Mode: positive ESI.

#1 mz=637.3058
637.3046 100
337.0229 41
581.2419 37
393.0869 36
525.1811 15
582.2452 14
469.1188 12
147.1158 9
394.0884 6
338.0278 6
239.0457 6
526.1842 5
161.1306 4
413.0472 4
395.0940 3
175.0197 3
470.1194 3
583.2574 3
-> Precursor loses C4H8 to 581.2419. Main product ions: 581.2419 C29H43O8P2+, 525.1811 C25H35O8P2+, 393.0869 C15H23O8P2+, 337.0229 C11H15O8P2+. Best ion formula, uncertain: C33H51O8P2+. RT 586 s.
Chance of each structure for C33H50O8P2 [M+H]+: 0.47 CC(C)(C)c1ccc(OP2(=O)OCC3(CO2)COP(=O)(Oc2ccc(C(C)(C)C)cc2C(C)(C)C)OC3)c(C(C)(C)C)c1 | 0.53 not listed

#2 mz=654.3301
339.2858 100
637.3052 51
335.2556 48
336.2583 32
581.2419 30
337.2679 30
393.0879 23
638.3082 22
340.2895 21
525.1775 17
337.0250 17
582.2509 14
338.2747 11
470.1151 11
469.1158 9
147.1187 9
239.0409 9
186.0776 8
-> Best ion formula, uncertain: C33H54NO8P2+. This spectrum alone may not be enough to confirm it. RT 589 s.

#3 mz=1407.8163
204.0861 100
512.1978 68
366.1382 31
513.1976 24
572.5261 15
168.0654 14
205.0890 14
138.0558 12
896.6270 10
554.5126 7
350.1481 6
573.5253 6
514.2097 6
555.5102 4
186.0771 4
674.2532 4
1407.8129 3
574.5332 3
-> Ion C66H123N2O29+, likely [M+H]+ of C66H122N2O29; structure open. Likely class: Sphingolipids. RT 592 s.

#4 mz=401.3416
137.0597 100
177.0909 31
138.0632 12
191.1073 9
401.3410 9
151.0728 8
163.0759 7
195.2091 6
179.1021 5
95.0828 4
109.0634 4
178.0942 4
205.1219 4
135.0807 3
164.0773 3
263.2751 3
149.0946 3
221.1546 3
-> Ion C27H45O2+, likely [M+H]+ of C27H44O2; structure open. This scan alone may not settle the call. RT 593 s.
Chance of each structure for C27H44O2 [M+H]+: 0.30 CC(=CCCC(C)CCCC1(C)CCc2cc(O)cc(C)c2O1)CCCC(C)C | 0.70 not listed

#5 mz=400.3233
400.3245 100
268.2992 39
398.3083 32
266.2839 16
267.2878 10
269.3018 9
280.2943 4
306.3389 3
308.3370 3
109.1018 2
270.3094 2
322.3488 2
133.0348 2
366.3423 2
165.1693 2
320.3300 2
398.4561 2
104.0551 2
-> Ion C23H46NO2S+, likely [M+H]+ of C23H45NO2S; structure open. This scan alone may not settle the call. RT 612 s.

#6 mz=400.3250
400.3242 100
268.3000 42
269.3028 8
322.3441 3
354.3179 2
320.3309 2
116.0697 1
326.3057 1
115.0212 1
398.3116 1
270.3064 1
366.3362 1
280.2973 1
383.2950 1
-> Main product ions: 354.3179 C22H44NS+, 268.3000 C18H38N+. Ion C23H46NO2S+, likely [M+H]+ of C23H45NO2S; structure open. RT 615 s.

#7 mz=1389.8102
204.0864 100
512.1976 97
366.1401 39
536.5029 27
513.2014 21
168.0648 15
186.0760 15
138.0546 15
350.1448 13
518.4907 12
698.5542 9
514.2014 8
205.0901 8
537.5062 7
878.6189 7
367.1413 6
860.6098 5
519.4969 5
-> Fragments: 366.1401 C14H24NO10+, 204.0864 C8H14NO5+, 168.0648 C8H10NO3+. Tentatively Fuc-GA1 t18:0/16:1, CCCCCCC=CCCCCCCCC(=O)NC(COC1OC(CO)C(OC2OC(CO)C(OC3OC(CO)C(O)C(OC4OC(CO)C(O)C(O)C4OC4OC(C)C(O)C(O)C4O)C3NC(C)=O)C(O)C2O)C(O)C1O)C(O)C(O)CCCCCCCCCCCCCC or a related isomer (C66H120N2O28, [M+H]+). Likely class: Sphingolipids. RT 622 s.
Chance of each structure for C66H120N2O28 [M+H]+: 0.15 Fuc-GA1 t18:0/16:1, CCCCCCC=CCCCCCCCC(=O)NC(COC1OC(CO)C(OC2OC(CO)C(OC3OC(CO)C(O)C(OC4OC(CO)C(O)C(O)C4OC4OC(C)C(O)C(O)C4O)C3NC(C)=O)C(O)C2O)C(O)C1O)C(O)C(O)CCCCCCCCCCCCCC | 0.85 not listed

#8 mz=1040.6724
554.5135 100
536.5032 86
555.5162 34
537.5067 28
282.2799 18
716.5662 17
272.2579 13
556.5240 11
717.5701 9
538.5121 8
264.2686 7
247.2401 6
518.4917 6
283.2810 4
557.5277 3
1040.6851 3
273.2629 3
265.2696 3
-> Precursor loses C12H20O10 to 716.5662. Best ion formula, uncertain: C52H98NO19+. Some main peaks are unassigned, so the spectrum may be mixed. RT 639 s.

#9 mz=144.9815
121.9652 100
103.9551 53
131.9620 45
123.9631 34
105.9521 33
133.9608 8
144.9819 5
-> Likely inorganic or metal-containing ion. RT 641 s.

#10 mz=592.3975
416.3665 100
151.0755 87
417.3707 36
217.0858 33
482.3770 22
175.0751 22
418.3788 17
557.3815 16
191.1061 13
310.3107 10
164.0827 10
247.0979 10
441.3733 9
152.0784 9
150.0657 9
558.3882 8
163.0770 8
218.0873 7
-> Precursor loses C6H8O6 to 416.3665. Low-mass fragments fit 151.0755 C9H11O2+. No confident formula. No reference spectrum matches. RT 650 s.

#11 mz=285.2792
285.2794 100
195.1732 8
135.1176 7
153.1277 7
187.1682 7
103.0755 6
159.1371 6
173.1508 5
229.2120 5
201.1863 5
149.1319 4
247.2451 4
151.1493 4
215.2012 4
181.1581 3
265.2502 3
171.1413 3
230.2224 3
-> Ion C18H37O2+, likely [M+H]+ of C18H36O2; structure open. RT 653 s.

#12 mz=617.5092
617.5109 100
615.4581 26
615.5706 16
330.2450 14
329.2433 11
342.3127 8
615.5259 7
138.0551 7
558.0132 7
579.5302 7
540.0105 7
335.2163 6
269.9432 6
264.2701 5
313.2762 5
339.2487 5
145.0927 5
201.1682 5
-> Best ion formula, uncertain: C37H70NaO5+. This scan alone may not settle the call. RT 653 s.

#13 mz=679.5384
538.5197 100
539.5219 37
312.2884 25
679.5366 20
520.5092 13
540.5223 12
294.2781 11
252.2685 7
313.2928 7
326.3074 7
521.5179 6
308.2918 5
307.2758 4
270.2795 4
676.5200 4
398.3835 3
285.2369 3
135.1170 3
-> Precursor loses C2H8NO4P to 538.5197. A weak lead: PE-Cer 34:0;O3, C36H75N2O7P, [M+H]+. RT 654 s.

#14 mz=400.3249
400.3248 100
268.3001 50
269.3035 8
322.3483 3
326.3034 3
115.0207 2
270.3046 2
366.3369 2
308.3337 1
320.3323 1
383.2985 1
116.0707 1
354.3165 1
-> Main product ions: 326.3034 C20H40NO2+, 268.3001 C18H38N+, 115.0207 C5H7OS+. Ion C23H46NO2S+, likely [M+H]+ of C23H45NO2S; structure open. RT 662 s.

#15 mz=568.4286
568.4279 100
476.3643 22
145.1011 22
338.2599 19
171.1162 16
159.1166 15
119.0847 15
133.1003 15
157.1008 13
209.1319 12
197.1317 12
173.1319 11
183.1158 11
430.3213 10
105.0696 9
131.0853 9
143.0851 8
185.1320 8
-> Low-mass fragments fit 171.1162 C13H15+, 159.1166 C12H15+, 145.1011 C11H13+, 133.1003 C10H13+, 119.0847 C9H11+. Formula candidates: C36H59NO2P+, score 0.10. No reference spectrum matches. RT 666 s.

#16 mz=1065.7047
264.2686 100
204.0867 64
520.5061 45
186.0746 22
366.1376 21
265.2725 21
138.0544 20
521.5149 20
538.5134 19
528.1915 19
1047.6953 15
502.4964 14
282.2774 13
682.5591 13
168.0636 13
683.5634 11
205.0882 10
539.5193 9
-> Precursor loses H2O to 1047.6953. Tentatively CCCCCCCCCCCCCC=CC(O)C(COC1OC(CO)C(OC2OC(CO)C(O)C(OC3OC(CO)C(O)C(O)C3NC(C)=O)C2O)C(O)C1O)NC(=O)CCCCCCCCCCCCCCC or a related isomer (C54H100N2O18, [M+H]+). RT 669 s.
Chance of each structure for C54H100N2O18 [M+H]+: 0.18 CCCCCCCCCCCCCC=CC(O)C(COC1OC(CO)C(OC2OC(CO)C(O)C(OC3OC(CO)C(O)C(O)C3NC(C)=O)C2O)C(O)C1O)NC(=O)CCCCCCCCCCCCCCC | 0.17 GA2 d18:1/16:0, CCCCCCCCCCCCCC=CC(O)C(COC1OC(CO)C(OC2OC(CO)C(OC3OC(CO)C(O)C(O)C3NC(C)=O)C(O)C2O)C(O)C1O)NC(=O)CCCCCCCCCCCCCCC | 0.65 not listed

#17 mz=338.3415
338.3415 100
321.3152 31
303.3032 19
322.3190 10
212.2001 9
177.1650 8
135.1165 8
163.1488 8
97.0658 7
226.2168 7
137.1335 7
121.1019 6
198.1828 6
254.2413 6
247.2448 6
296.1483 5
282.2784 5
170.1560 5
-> Precursor loses NH3 to 321.3152, H2O + NH3 to 303.3032, C4H8 to 282.2784. Likely the lipid FA 22:1 amide (C22H43NO, [M+H]+). RT 671 s.

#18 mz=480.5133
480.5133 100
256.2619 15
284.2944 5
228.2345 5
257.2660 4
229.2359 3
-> Ion C32H66NO+, likely [M+H]+ of C32H65NO; structure open. RT 678 s.
Chance of each structure for C32H65NO [M+H]+: 0.43 N-hexadecylhexadecanamide, CCCCCCCCCCCCCCCCNC(=O)CCCCCCCCCCCCCCC | 0.11 N-tetradecyloctadecanamide, CCCCCCCCCCCCCCCCCC(=O)NCCCCCCCCCCCCCC | 0.10 N-octadecyltetradecanamide, CCCCCCCCCCCCCCCCCCNC(=O)CCCCCCCCCCCCC | 0.36 not listed

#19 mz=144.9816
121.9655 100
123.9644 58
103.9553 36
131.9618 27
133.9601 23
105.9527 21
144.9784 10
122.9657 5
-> Likely inorganic or metal-containing ion. RT 683 s.

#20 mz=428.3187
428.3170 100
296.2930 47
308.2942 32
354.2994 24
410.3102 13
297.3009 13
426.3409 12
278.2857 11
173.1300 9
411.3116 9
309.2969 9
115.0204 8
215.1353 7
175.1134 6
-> Best ion formula, uncertain: C24H46NO3S+. RT 686 s.

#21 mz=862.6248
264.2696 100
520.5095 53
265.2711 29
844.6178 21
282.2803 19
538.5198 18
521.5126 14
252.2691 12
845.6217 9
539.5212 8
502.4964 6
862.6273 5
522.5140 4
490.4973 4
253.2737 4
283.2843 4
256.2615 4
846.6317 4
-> Precursor loses C12H20O10 to 538.5198. Ion formula C46H88NO13+; adduct and structure open. This scan alone may not settle the call. RT 696 s.

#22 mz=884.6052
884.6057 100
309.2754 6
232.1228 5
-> Ion C46H87NNaO13+, likely [M+Na]+ of C46H87NO13; structure open. This scan alone may not settle the call. RT 698 s.

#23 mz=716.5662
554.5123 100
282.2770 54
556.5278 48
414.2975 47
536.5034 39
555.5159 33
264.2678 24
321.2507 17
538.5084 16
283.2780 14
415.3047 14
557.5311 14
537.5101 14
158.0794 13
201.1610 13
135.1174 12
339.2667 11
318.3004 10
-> Precursor loses C6H10O5 to 554.5123, C6H12O6 to 536.5034. Peaks explained: 556.5278 C34H70NO4+, 554.5123 C34H68NO4+, 536.5034 C34H66NO3+, 415.3047 C23H43O6+, 264.2678 C18H34N+, 135.1174 C10H15+. Ion C40H78NO9+, likely [M+H]+ of C40H77NO9; structure open. RT 699 s.

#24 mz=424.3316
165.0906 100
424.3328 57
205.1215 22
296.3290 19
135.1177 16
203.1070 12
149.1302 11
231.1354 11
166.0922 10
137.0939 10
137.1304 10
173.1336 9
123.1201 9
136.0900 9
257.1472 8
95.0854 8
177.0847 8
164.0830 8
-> Low-mass fragments fit 95.0854 C7H11+. No confident formula. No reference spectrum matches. RT 699 s.

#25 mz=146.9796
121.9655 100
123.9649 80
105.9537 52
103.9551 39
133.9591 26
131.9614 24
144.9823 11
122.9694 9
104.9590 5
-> Likely inorganic or metal-containing ion. RT 710 s.

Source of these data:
Organism: Homo sapiens
Instrument: maXis
Study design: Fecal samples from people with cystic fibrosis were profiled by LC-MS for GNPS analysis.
This injection: clinical group: cystic fibrosis; material: feces
Data set: CF Fecal study
Tags: cystic fibrosis, fecal
